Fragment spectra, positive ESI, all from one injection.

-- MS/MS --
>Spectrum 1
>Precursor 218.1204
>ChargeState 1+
(218.1210; 100) [C10H20NO2S+ precursor]
(195.0180; 10)
(189.0608; 7)
(177.0071; 55)
(167.0229; 15)
(149.0122; 72)
(138.1277; 58) [C9H16N+]
(131.0017; 27)
(121.1012; 14) [C9H13+]
(116.0706; 10) [C5H10NO2+]
(96.0808; 6) [C6H10N+]
(95.0855; 6) [C7H11+]
(93.0699; 18) [C7H9+]
(88.0395; 3)
(85.0283; 6) [C4H5O2+]
(82.0653; 8) [C5H8N+]
(81.0699; 5) [C6H9+]
(81.0005; 95) [CH5O2S+]
(79.0544; 9) [C6H7+]
(62.9902; 3)
(56.0497; 3)
(55.0547; 3)
Interpretation: Tentative composition C10H20NO2S+. Elutes at 1.2 min.
Ranked candidates for C10H19NO2S [M+H]+: 9-methylsulfonylnonanenitrile, CS(=O)(=O)CCCCCCCCC#N, p=0.44; not listed, p=0.56

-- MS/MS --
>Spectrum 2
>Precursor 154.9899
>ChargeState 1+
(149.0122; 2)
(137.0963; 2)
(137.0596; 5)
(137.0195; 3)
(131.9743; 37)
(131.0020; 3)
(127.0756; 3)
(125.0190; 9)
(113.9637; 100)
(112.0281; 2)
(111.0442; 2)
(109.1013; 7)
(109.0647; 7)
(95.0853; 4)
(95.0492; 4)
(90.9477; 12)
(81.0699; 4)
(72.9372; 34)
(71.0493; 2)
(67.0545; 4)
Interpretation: Likely inorganic or metal-containing ion. Elutes at 1.2 min.

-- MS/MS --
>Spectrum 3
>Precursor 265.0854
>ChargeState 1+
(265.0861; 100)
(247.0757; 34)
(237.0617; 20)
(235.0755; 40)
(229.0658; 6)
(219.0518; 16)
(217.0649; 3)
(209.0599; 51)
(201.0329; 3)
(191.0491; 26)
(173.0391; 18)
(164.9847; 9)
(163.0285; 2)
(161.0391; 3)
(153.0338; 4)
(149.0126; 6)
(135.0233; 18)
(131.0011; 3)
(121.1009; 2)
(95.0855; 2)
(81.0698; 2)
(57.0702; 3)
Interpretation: Reads as calcium adduct ion (CaC12H16N3Na+). A better scan would help confirm this. Elutes at 1.2 min.

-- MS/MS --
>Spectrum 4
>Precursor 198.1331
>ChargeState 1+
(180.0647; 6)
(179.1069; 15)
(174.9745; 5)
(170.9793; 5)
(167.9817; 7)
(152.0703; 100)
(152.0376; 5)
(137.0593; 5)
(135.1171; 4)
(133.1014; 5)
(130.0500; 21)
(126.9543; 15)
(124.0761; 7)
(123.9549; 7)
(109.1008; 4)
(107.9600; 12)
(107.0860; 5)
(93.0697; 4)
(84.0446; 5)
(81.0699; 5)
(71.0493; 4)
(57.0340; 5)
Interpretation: Tentative composition C7H20NO5+. Another ion of the same compound would help confirm this. Much of the strong signal is not assigned to this ion. Elutes at 1.2 min.

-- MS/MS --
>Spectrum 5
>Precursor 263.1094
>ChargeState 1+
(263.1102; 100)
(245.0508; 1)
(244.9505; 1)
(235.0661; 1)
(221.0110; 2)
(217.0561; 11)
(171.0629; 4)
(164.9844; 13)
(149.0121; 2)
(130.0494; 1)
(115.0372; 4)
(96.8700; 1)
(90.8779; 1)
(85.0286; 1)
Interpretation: Ion formula C9H20NaO7+; adduct and structure open. A better scan would help confirm this. Elutes at 1.2 min.

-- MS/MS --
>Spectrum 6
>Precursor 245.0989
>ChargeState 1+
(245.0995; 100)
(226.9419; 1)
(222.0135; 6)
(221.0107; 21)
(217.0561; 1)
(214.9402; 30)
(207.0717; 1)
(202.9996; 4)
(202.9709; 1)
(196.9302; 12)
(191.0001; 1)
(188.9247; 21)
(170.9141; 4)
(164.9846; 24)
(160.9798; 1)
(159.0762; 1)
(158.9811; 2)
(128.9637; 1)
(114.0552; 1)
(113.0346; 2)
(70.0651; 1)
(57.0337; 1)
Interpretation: Tentative composition C9H18NaO6+. Another ion of the same compound would help confirm this. Elutes at 1.2 min.

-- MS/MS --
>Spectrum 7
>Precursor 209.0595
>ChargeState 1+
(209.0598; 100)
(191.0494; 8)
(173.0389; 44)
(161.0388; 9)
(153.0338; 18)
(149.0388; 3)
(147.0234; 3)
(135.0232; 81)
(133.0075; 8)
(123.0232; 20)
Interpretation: Precursor loses 2 H2O to 173.0389. Ranked ion formulas (unconfirmed): C14H9O2+, score 0.81. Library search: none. Elutes at 1.2 min.

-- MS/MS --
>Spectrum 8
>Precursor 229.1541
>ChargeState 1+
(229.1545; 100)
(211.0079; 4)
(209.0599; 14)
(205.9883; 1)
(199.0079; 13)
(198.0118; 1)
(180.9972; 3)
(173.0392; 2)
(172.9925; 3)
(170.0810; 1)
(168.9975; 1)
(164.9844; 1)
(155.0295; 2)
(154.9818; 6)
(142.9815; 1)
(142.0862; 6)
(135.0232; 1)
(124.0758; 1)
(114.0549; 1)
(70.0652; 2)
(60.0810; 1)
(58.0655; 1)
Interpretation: Ion formula C11H21N2O3+; adduct and structure open. A better scan would help confirm this. Elutes at 1.2 min.

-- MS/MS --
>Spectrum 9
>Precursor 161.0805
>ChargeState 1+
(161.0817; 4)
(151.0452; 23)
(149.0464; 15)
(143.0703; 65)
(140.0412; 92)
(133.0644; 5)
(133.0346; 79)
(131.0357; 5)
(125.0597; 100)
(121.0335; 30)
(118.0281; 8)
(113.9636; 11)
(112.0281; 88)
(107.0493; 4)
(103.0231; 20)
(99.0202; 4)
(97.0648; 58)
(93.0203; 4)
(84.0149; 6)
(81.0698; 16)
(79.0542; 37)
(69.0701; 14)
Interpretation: Likely formula C7H12O4 ([M+H]+, ion C7H13O4+). Elutes at 1.3 min.

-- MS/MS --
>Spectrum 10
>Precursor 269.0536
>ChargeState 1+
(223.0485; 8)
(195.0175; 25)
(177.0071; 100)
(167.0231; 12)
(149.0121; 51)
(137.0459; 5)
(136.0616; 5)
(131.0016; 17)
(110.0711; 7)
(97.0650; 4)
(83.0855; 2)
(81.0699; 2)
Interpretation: Likely metal adduct ion. Elutes at 1.3 min.

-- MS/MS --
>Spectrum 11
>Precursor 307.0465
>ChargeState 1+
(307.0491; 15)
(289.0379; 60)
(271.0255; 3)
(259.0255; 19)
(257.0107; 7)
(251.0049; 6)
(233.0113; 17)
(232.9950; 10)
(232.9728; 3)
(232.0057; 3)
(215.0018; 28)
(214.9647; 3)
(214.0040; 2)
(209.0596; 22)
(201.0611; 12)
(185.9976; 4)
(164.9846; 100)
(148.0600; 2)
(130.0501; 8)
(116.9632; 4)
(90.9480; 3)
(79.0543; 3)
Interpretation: Precursor loses H2O to 289.0379. Ranked ion formulas (unconfirmed): C13H12N2O5P+, score 0.80; C14H12ClN2O4+, score 0.19. Top candidate: [M+H]+ of C13H11N2O5P. Assuming C13H12N2O5P+: peaks explained: 289.0379 C13H10N2O4P+, 233.0113 C10H6N2O3P+. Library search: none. Elutes at 1.3 min.

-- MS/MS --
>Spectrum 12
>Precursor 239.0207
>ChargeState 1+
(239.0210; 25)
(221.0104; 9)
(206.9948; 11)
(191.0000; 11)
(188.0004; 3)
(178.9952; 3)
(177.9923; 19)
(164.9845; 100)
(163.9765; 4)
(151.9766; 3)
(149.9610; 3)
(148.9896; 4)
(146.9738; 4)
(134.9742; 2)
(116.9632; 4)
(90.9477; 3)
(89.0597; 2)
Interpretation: Reads as iron adduct ion (FeC6H15O6+). Elutes at 1.3 min.

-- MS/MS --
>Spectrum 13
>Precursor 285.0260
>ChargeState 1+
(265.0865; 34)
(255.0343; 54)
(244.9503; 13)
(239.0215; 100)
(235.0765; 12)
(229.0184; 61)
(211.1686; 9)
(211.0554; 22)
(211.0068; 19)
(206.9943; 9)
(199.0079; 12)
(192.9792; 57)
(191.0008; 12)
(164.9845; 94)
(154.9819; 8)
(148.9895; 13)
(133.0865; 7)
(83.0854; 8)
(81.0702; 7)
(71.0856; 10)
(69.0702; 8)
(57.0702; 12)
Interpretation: Precursor loses CH2O2 to 239.0215. Fragments with one fitting formula: 83.0854 C6H11+, 81.0702 C6H9+, 71.0856 C5H11+, 69.0702 C5H9+, 57.0702 C4H9+. Formula: undetermined. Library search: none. Elutes at 1.3 min.

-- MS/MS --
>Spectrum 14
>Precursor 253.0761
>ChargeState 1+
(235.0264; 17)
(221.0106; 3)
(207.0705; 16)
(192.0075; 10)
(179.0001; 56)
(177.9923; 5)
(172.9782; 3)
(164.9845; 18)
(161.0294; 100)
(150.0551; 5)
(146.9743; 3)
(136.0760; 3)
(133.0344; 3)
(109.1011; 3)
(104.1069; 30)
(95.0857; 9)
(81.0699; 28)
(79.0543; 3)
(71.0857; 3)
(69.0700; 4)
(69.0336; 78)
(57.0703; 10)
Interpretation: Precursor loses CH2O2 to 207.0705. Fragments with one fitting formula: 95.0857 C7H11+, 69.0336 C4H5O+, 57.0703 C4H9+. Formula: undetermined. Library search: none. Elutes at 1.3 min.

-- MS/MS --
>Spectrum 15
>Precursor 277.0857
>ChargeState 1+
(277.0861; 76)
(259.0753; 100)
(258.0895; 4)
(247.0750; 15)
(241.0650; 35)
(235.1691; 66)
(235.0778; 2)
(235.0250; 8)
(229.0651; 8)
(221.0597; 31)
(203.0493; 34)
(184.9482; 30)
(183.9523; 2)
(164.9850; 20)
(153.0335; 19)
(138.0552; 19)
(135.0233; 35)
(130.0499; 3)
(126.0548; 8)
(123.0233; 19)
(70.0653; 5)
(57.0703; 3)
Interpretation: Precursor loses H2O to 259.0753, CH2O to 247.0750, 2 H2O to 241.0650. Fragments with one fitting formula: 138.0552 C7H8NO2+, 126.0548 C6H8NO2+. Formula: undetermined. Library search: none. Elutes at 1.3 min.

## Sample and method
Organism: Ursus arctos
MS platform: Q Exactive
Run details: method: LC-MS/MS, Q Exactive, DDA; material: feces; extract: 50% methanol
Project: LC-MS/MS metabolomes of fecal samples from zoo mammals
